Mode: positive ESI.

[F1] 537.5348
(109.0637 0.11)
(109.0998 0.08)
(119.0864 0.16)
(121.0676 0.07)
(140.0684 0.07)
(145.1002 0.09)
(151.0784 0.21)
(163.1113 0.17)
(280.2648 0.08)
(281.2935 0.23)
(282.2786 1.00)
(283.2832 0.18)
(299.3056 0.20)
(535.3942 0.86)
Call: Tentative composition C34H69N2O2+. Likely class: Fatty Acyls. Retention time: 8.8 min.
Peaks:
299.3056 C18H39N2O+
282.2786 C18H36NO+
281.2935 C18H37N2+
280.2648 C18H34NO+
163.1113 C11H15O+
145.1002 C11H13+
119.0864 C9H11+
Possible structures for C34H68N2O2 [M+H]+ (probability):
N-[2-(hexadecanoylamino)ethyl]hexadecanamide, CCCCCCCCCCCCCCCC(=O)NCCNC(=O)CCCCCCCCCCCCCCC, p=32%
other, p=68%

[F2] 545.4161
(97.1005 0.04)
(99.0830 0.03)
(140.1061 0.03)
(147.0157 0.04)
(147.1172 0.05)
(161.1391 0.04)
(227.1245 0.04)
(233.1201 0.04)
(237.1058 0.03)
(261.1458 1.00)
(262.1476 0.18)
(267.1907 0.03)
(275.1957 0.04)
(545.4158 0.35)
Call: Ion C32H58NaO5+, likely [M+Na]+ of C32H58O5; structure open. This scan alone may not settle the call. Retention time: 8.8 min.
Peaks:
545.4158 precursor
261.1458 C14H22NaO3+
227.1245 C10H20NaO4+
147.1172 C11H15+

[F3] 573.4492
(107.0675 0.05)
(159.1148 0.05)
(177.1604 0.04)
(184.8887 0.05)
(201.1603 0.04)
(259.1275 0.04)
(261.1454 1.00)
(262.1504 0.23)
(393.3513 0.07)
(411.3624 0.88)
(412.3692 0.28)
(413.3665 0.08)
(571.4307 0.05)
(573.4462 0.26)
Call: Tentative composition C36H61O5+. This scan alone may not settle the call. Retention time: 9.2 min.

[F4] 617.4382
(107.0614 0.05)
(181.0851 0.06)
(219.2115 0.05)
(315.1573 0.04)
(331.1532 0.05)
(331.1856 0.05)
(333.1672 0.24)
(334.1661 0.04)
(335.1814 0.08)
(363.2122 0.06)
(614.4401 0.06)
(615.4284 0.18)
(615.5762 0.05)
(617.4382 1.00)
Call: No formula scored well. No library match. Retention time: 8.7 min.

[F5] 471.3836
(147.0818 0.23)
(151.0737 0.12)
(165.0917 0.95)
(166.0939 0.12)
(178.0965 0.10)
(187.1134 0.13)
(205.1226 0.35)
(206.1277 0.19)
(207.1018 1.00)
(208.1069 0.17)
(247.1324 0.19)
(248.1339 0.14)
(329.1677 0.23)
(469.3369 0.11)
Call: Ion C31H51O3+, likely [M+H]+ of C31H50O3; structure open. Retention time: 9.0 min.
Peaks:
247.1324 C15H19O3+
207.1018 C12H15O3+
205.1226 C13H17O2+
165.0917 C10H13O2+
Possible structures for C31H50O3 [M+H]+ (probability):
CC(=O)Oc1c(C)c(C)c2c(c1C)CCC(C)(CCCC(C)CCCC(C)CCC=C(C)C)O2, p=19%
C=C(C)CCCC(C)CCCC(C)CCCC1(C)CCc2c(C)c(OC(C)=O)c(C)c(C)c2O1, p=17%
CCCCCCCCCCCCCC=CCC1(C)CCc2c(C)c(OC(C)=O)c(C)c(C)c2O1, p=4%
other, p=60%

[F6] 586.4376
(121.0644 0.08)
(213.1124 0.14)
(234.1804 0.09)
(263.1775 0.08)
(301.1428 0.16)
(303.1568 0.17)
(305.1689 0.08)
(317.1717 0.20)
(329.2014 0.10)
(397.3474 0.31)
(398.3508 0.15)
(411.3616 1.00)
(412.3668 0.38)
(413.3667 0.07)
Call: No formula scored well. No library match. Retention time: 8.9 min.

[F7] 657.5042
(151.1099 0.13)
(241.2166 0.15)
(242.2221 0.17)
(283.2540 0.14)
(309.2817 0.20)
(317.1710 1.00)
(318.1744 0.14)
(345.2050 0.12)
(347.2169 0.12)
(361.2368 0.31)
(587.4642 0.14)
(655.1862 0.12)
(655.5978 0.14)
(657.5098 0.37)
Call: Tentative composition C39H70NaO6+. This spectrum alone may not be enough to confirm it. Retention time: 9.8 min.
Peaks:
657.5098 precursor
317.1710 C17H26NaO4+
241.2166 C15H29O2+
151.1099 C8H16NaO+

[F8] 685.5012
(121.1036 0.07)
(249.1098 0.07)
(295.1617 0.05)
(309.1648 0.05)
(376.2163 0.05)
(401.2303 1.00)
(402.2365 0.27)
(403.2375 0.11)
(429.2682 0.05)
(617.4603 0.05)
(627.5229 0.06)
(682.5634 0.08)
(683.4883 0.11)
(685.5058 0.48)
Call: Tentative composition C40H70NaO7+. Retention time: 9.4 min.
Peaks:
685.5058 precursor
401.2303 C22H34NaO5+
249.1098 C12H18NaO4+

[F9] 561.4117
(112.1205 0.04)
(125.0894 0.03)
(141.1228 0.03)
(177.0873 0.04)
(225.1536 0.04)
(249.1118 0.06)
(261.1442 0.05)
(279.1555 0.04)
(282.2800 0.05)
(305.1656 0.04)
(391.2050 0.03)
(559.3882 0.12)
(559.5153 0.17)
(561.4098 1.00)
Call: Tentative composition C32H58NaO6+. This ion alone may not settle the call. Retention time: 8.8 min.

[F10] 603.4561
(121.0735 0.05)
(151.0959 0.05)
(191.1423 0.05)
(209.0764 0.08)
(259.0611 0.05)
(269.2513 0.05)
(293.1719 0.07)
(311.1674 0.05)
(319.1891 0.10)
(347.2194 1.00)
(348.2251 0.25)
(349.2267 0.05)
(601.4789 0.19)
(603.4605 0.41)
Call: Tentative composition C35H64NaO6+. This scan alone may not settle the call. Retention time: 9.4 min.
Peaks:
603.4605 precursor
347.2194 C19H32NaO4+
293.1719 C15H26NaO4+
191.1423 C13H19O+
151.0959 C6H15O4+

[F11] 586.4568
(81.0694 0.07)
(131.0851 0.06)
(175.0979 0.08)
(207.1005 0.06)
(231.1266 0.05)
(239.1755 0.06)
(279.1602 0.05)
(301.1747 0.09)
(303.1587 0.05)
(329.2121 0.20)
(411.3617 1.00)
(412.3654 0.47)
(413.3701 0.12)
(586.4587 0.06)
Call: Small ions: 131.0851 C10H11+, 81.0694 C6H9+. No formula scored well. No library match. Retention time: 8.9 min.

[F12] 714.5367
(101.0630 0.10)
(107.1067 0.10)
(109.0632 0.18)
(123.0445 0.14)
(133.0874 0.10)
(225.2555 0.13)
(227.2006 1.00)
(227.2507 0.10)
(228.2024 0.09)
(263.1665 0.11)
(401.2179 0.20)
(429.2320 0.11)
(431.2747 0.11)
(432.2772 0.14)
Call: Tentative composition C36H76NO12+. Retention time: 9.5 min.
Peaks:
429.2320 C18H37O11+
263.1665 C19H21N+•
227.2006 C14H27O2+
123.0445 C7H7O2+

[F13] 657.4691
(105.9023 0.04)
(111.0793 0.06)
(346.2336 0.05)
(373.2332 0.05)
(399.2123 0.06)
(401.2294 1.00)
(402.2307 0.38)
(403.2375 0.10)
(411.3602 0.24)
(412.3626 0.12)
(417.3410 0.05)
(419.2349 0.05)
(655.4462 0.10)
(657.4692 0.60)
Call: Ion C38H66NaO7+, likely [M+Na]+ of C38H66O7; structure open. This scan alone may not settle the call. Retention time: 8.9 min.
Peaks:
657.4692 precursor
401.2294 C22H34NaO5+
399.2123 C22H32NaO5+
373.2332 C21H34NaO4+

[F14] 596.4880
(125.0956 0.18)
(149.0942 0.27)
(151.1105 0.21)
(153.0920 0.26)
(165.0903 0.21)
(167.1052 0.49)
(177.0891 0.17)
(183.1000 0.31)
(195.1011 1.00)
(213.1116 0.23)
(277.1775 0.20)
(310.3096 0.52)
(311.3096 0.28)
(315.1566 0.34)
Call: The ion is C35H66NO6+. This scan alone may not settle the call. Retention time: 9.0 min.

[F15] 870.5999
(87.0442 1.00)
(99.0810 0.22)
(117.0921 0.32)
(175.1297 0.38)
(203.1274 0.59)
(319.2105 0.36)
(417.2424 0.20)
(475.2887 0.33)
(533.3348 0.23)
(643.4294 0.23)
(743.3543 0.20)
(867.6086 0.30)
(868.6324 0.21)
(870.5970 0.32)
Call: Small ions: 117.0921 C6H13O2+, 99.0810 C6H11O+, 87.0442 C4H7O2+. No formula scored well. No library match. Retention time: 9.1 min.

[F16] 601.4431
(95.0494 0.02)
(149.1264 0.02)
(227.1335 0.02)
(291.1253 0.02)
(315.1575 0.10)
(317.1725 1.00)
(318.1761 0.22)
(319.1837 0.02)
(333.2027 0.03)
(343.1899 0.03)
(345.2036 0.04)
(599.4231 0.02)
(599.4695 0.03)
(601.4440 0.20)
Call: Tentative composition C37H61O6+. This scan alone may not settle the call. Retention time: 9.0 min.

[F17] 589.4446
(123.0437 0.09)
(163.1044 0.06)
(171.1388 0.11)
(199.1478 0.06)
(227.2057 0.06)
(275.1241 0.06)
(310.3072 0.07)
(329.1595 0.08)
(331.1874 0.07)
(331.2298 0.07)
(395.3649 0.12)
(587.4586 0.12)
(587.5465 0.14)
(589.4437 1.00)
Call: Tentative composition C36H61O6+. This scan alone may not settle the call. Retention time: 9.3 min.

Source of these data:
Source: Homo sapiens
Acquired on: maXis
Material: face skin swab
Extract: methanol 100%
Clinical group: transplant recipients, chronic illness
Method: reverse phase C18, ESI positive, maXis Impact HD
Treatment: immunosuppressant therapy after organ transplant
Time: lab visit
Side: Left
Dataset: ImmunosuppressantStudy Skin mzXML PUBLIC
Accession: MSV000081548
